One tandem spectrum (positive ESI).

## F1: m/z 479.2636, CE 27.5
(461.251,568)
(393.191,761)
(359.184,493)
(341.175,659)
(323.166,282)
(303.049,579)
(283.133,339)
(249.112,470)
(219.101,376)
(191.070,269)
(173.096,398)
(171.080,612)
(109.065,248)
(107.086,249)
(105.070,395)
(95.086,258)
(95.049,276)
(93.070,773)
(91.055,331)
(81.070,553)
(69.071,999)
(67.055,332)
Ion formula probably C26H39O8+. Estimated probability 0.80.
Fragment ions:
- 67.055 C5H7+
- 69.071 C5H9+
- 81.070 C6H9+
- 91.055 C7H7+
- 93.070 C7H9+
- 95.049 C6H7O+
- 95.086 C7H11+
- 105.070 C8H9+
- 107.086 C8H11+
- 109.065 C7H9O+
- 171.080 C12H11O+
- 173.096 C12H13O+
- 191.070 C11H11O3+
- 249.112 C14H17O4+
- 393.191 C21H29O7+ loss of C5H10O

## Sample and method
Species named by the depositors: Hypericum longistylum
Instrument: Q Exactive
Study: Reference metabolome of Hypericum longistylum, several tissues, redundant spectra removed
